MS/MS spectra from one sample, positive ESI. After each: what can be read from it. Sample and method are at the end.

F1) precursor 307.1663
79.0539   4 = C6H7+ / 89.0607   4
109.0875   4 / 109.0999   4
110.0993   7 / 116.0713   4 = C5H10NO2+
119.0167   4 / 120.0780   7
121.0703   5 / 144.0813   100 = C10H10N+
145.0857   8 / 150.0921   6 = C9H12NO+
158.0968   7 = C11H12N+ / 161.1153   4
185.1056   19 / 186.0958   7
192.0768   5 / 198.0903   7 = C13H12NO+
221.0488   4 / 242.1193   5 = C15H16NO2+ (CH7NO2 lost)
250.0834   8 / 255.1616   7
260.1286   10 = C15H18NO3+ (CH5NO lost) / 270.1651   8
272.1299   11 = C16H18NO3+ (H2O + NH3 lost) / 273.1315   4
279.1456   4 / 285.0721   4
285.1017   4 / 288.1591   5
289.1508   19 / 290.1561   6
299.1482   6 / 302.2173   5
305.1568   6 / 305.1791   4
What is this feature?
Likely formula C16H22N2O4 ([M+H]+, ion C16H23N2O4+). RT 2.8 min.

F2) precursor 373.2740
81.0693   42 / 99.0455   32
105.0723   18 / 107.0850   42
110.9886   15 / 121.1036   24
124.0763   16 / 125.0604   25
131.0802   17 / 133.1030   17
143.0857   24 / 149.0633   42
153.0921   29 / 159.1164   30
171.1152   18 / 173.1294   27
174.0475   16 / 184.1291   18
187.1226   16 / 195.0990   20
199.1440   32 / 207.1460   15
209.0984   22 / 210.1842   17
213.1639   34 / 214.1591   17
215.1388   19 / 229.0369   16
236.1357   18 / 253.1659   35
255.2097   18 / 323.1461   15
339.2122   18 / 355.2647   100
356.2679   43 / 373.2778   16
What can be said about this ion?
The ion is C24H37O3+. Some main peaks are unassigned, so the spectrum may be mixed. RT 3.4 min.

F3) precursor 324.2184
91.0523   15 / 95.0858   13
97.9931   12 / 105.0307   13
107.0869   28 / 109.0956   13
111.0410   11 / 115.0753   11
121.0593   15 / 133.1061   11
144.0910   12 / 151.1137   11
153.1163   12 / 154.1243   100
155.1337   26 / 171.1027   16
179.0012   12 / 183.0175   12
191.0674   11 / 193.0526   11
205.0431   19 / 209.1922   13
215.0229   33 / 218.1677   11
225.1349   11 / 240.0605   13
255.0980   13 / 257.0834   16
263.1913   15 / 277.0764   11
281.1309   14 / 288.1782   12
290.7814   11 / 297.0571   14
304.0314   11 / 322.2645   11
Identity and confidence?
Likely formula C18H29NO4 ([M+H]+, ion C18H30NO4+). Some main peaks are unassigned, so the spectrum may be mixed. RT 3.7 min.

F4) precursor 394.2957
83.0099   5 / 85.0282   79 = C4H5O2+
91.0543   8 = C7H7+ / 91.0766   5 = C4H11O2+
99.0463   4 / 107.0900   4
121.0229   4 / 136.0755   5 = C8H10NO+
137.1315   5 = C10H17+ / 144.1016   6 = C7H14NO2+
157.1018   4 = C12H13+ / 163.1148   4
165.1640   4 = C12H21+ / 165.9926   4
179.0036   4 / 189.0847   4
189.1623   8 / 194.1598   5
195.0651   4 = C10H11O4+ / 200.9540   4
203.1798   13 = C15H23+ / 233.1897   5 = C16H25O+
247.1290   5 / 251.1974   4
251.2897   4 / 254.0858   5
266.9735   4 / 273.1104   5
279.9868   6 / 323.0638   4
333.2091   14 / 337.0776   5
338.2262   5 / 348.0151   5
392.2828   37 / 394.2964   100 = C23H40NO4+ (precursor)
What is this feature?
Tentative composition C23H40NO4+. RT 4.4 min.

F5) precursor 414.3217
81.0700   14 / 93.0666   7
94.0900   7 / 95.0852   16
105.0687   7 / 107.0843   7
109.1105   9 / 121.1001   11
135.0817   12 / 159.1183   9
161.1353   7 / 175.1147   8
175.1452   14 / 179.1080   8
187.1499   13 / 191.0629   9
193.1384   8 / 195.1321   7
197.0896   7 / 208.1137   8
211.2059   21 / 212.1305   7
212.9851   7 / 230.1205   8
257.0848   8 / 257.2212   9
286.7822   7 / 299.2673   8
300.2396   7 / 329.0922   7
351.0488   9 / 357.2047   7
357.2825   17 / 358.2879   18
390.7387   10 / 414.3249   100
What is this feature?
Tentative composition C23H44NO5+. A better scan would help confirm this. RT 4.6 min.

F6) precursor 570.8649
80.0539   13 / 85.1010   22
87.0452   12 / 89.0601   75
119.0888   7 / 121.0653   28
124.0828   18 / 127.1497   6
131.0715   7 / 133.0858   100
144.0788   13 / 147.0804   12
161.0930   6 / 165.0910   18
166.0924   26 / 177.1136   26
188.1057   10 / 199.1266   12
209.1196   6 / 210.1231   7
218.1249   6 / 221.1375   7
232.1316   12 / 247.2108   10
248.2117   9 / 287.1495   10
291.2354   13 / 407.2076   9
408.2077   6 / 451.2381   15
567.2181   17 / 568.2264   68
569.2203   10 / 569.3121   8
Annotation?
By mass alone: 127.1497 C9H19+, 89.0601 C4H9O2+, 87.0452 C4H7O2+, 85.1010 C6H13+. No formula scored well. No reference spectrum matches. RT 5.7 min.

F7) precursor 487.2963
79.0588   9 / 115.0763   8
115.9538   7 / 117.0759   7
121.1025   9 = C9H13+ / 123.0787   10
147.1050   7 / 163.9653   9
165.0736   8 / 189.9604   10
193.0767   10 / 195.0828   8
209.0768   9 / 218.0210   11
227.1263   21 / 233.0588   8
233.1159   14 / 245.0818   8
253.1926   9 = C12H30O3P+ / 253.9272   8
263.0466   65 = C13H12O4P+ / 264.0453   9
265.0561   16 / 288.2365   10
309.0699   8 / 319.1110   15 = C17H20O4P+
320.1097   8 / 360.1410   12
375.1740   100 = C21H28O4P+ / 379.1801   9
421.2576   9 / 431.2338   44 = C25H36O4P+ (C4H8 lost)
432.2413   16 / 478.1085   9
479.0645   10 / 484.3350   11
Best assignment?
Likely formula C29H43O4P ([M+H]+, ion C29H44O4P+). A better scan would help confirm this. RT 6.7 min.
Ranked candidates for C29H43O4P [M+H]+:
CC(C)(C)c1cc2c(c(C(C)(C)C)c1)OP(=O)(O)Oc1c(cc(C(C)(C)C)cc1C(C)(C)C)C2, p=0.38
other, p=0.62

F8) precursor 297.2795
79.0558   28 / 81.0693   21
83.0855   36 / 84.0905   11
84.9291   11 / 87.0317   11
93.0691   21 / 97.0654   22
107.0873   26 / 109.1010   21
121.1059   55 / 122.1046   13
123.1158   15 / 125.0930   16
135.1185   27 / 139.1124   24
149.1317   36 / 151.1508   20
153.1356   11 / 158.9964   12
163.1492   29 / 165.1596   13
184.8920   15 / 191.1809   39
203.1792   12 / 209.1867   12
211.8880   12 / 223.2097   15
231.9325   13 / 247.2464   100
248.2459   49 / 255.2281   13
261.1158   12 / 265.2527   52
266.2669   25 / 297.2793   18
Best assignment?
The ion is C19H37O2+. Some main peaks are unassigned, so the spectrum may be mixed. RT 6.9 min.

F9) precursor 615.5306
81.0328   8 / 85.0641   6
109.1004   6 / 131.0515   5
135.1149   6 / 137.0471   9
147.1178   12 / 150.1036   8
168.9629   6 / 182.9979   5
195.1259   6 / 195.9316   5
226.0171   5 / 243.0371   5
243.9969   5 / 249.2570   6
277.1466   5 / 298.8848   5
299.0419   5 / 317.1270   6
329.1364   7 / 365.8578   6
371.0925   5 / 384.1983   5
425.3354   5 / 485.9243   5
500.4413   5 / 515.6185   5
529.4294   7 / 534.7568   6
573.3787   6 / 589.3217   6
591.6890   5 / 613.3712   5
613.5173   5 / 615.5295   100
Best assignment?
Tentative composition C38H72NaO4+. Another ion of the same compound would help confirm this. RT 7.6 min.

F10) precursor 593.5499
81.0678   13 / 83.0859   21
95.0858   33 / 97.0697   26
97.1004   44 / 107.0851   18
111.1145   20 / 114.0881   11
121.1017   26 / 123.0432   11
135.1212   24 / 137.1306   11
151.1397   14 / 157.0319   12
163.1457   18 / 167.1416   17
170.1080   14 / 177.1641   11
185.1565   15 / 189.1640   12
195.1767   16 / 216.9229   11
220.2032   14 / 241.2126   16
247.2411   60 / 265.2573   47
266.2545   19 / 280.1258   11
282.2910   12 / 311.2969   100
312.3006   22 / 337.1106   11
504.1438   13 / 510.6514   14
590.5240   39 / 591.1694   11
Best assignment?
Tentative composition C38H73O4+. RT 7.7 min.

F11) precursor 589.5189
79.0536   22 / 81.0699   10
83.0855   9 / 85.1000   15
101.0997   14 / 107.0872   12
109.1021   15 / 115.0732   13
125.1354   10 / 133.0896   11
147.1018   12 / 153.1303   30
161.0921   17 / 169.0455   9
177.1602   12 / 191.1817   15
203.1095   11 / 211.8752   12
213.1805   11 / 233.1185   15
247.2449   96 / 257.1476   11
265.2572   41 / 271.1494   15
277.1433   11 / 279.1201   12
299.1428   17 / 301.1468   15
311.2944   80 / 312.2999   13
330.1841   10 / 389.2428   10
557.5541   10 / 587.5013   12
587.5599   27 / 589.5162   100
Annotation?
By mass alone: 109.1021 C8H13+, 107.0872 C8H11+, 83.0855 C6H11+, 81.0699 C6H9+. No formula scored well. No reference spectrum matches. RT 8.0 min.

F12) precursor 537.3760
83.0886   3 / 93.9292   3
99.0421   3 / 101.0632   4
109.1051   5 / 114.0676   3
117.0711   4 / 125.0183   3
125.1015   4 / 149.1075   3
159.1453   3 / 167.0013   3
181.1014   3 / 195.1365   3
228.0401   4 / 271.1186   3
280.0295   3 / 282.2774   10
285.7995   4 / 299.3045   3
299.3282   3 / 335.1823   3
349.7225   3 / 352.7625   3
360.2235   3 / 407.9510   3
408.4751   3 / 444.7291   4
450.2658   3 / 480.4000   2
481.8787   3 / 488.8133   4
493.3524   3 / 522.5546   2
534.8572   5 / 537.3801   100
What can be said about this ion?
The ion is C29H54NaO7+. Another ion of the same compound would help confirm this. RT 8.2 min.

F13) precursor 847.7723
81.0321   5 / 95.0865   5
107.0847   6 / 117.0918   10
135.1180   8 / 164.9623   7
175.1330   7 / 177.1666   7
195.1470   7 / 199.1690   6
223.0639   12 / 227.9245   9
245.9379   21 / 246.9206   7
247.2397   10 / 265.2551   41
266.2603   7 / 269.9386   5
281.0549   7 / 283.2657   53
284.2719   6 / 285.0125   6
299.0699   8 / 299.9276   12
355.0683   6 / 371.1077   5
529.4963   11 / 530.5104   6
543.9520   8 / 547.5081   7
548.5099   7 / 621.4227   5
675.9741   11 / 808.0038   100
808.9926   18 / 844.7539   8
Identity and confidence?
By mass alone: 135.1180 C10H15+, 95.0865 C7H11+. No formula scored well. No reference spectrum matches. RT 9.5 min.

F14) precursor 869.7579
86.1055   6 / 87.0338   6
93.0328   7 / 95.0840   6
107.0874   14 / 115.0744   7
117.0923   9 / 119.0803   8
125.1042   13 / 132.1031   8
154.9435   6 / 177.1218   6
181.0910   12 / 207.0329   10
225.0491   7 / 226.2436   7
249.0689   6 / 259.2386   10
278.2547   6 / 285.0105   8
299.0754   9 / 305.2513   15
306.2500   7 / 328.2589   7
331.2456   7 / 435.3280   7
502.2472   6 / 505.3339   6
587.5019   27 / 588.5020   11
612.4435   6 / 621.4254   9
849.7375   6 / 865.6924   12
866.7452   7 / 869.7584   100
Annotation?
By mass alone: 132.1031 C6H14NO2+, 117.0923 C6H13O2+. No formula scored well. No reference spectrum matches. RT 9.5 min.

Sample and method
Organism or sample type: Homo sapiens
MS platform: maXis
Preparation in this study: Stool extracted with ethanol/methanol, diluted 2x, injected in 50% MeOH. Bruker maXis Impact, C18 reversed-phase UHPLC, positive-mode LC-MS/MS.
Run details: material: stool; clinical group: vaginal birth; treatment: antibiotic use within <1 week; extract: 90% EtOH
Title: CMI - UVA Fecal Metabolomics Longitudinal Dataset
Tags: CMI, GNPS, Fecal, Metabolomics
